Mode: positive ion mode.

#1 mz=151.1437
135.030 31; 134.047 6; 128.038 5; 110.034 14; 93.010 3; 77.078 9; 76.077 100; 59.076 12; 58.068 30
Tentative composition C6H19N2O2+. This spectrum alone may not be enough to confirm it. Estimated probability 0.72. Observed at 0.3 min.
Assigned peaks: 76.077 C3H10NO+ (loss of C3H9NO)

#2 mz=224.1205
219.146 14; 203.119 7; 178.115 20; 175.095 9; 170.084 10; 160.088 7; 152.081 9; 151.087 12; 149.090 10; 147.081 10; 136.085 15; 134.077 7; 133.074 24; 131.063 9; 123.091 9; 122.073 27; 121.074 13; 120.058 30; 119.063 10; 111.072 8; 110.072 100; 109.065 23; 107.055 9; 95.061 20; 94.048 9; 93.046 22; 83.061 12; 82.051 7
Precursor loses CH2O2 to 178.115. Small ions: 123.091 C7H11N2+, 95.061 C5H7N2+. Observed at 0.4 min.

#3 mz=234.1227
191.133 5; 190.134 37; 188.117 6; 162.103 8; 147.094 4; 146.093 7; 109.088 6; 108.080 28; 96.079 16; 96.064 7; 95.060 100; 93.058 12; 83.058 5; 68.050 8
Tentative composition C12H16N3O2+. Estimated probability 0.59. Observed at 1.1 min.
Assigned peaks: 68.050 C4H6N+ (loss of C8H10N2O2) | 93.058 C6H7N+• | 95.060 C5H7N2+ (loss of C7H9NO2) | 108.080 C7H10N+ (loss of C5H6N2O2) | 146.093 C5H12N3O2+ (loss of C7H4) | 188.117 C11H14N3+ (loss of CH2O2) | 190.134 C11H16N3+ (loss of CO2)
Structure candidates for C12H15N3O2 [M+H]+, most likely first: Cc1ccc(C)n1C(Cc1cnc[nH]1)C(=O)O 0.30 | Cc1cc(C(=O)O)c(C)n1CCc1cnc[nH]1 0.17 | other 0.53

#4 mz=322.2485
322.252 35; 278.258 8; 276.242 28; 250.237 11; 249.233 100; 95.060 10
Tentative composition C18H32N3O2+. Estimated probability 0.55. Observed at 4.9 min.
Assigned peaks: 95.060 C5H7N2+ | 249.233 C16H29N2+ (loss of C2H3NO2) | 276.242 C17H30N3+ (loss of CH2O2) | 278.258 C17H32N3+ (loss of CO2) | 322.252 C18H32N3O2+ (precursor)

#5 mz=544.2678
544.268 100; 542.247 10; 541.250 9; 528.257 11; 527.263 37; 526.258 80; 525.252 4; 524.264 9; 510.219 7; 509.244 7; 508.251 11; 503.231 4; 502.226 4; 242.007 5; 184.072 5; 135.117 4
Ranked ion formulas (unconfirmed): C26H43NO9P+, score 0.65; C33H38NO6+, score 0.34. The first would be C26H42NO9P as [M+H]+. If C26H43NO9P+: fragments: 526.258 C26H41NO8P+, 135.117 C10H15+. Observed at 5.3 min.

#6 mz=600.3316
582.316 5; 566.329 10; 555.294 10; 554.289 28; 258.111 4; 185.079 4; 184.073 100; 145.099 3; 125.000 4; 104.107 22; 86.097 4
Probably PC 22:5;O, C30H50NO9P, as [M+H]+. Estimated probability 0.80. Observed at 6.0 min.
Assigned peaks: 86.097 C5H12N+ | 104.107 C5H14NO+ | 125.000 C2H6O4P+ | 554.289 C28H45NO8P+ (loss of C2H6O) | 582.316 C30H49NO8P+ (loss of H2O)

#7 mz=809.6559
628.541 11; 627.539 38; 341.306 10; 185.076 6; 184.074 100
Ion C47H90N2O6P+, likely [M+H]+ of C47H89N2O6P; structure open. Estimated probability 0.77. Observed at 9.1 min.

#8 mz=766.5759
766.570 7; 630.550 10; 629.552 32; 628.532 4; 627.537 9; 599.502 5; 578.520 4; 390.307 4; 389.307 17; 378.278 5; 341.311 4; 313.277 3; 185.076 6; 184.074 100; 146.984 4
Composition C44H81NO7P+; not identified further. Likely class: Glycerophospholipids. This scan alone may not settle the call. Estimated probability 0.96. Observed at 9.3 min.
Assigned peaks: 599.502 C39H67O4+ (loss of C5H14NO3P) | 627.537 C41H71O4+ (loss of C3H10NO3P) | 629.552 C41H73O4+ (loss of C3H8NO3P) | 766.570 C44H81NO7P+ (precursor)

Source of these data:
Source given for the study: food metagenome
Mass spectrometer: maXis
Sample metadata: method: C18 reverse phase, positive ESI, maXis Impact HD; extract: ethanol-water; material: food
Dataset: GFOP - Food - Plate1-26;28
